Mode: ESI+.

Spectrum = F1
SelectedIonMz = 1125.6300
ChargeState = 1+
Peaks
[86.0965,195][C5H12N+] [98.0602,217][C5H8NO+] [120.0808,999][C8H10N+] [126.0548,234][C6H8NO2+] [167.1177,171][C9H15N2O+]
[169.1342,200][C9H17N2O+] [183.1128,82][C9H15N2O2+] [183.1496,79][C10H19N2O+] [195.1128,243][C10H15N2O2+] [197.1278,96][C10H17N2O2+]
[199.1073,257][C9H15N2O3+] [209.0909,137][C8H11N5O2+•] [211.1446,93][C11H19N2O2+] [217.1339,752][C13H17N2O+] [226.1180,91][C10H16N3O3+]
[227.1025,258][C10H15N2O4+] [229.1187,210][C10H17N2O4+] [233.1653,87][C14H21N2O+] [245.1291,666][C14H17N2O2+] [342.1806,536][C19H24N3O3+]
[344.1817,216][C15H26N3O6+] [358.2131,148][C20H28N3O3+] [427.2711,234] [455.2676,307] [556.3136,76]
[584.3115,351] [782.4482,216] [927.4929,276]
$$$$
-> Best ion formula, uncertain: C54H85N12O14+. This ion alone may not settle the call. Eluted at 3.2 min.

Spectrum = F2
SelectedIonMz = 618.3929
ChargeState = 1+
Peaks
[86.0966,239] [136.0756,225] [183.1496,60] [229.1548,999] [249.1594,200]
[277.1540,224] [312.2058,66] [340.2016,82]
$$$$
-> Low-mass fragments fit 136.0756 C8H10NO+, 86.0966 C5H12N+. Eluted at 3.2 min.

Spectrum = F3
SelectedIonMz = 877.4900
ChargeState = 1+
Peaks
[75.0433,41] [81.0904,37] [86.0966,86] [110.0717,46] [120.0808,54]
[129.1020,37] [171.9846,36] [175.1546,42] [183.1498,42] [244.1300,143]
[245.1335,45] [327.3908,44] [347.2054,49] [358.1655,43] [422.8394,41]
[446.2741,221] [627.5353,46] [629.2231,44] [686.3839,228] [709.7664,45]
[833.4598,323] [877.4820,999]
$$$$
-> Low-mass fragments fit 120.0808 C8H10N+, 86.0966 C5H12N+. Eluted at 3.1 min.

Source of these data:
Source: Bacillus cereus
MS platform: Q Exactive
Preparation in this study: Solid LB culture, 48 h; LC-MS/MS on a Q Exactive.
Genotype: eps mutant
Strain: AH187
Time: 48 h
Medium: LB agar
Data set: Baccereus
Repository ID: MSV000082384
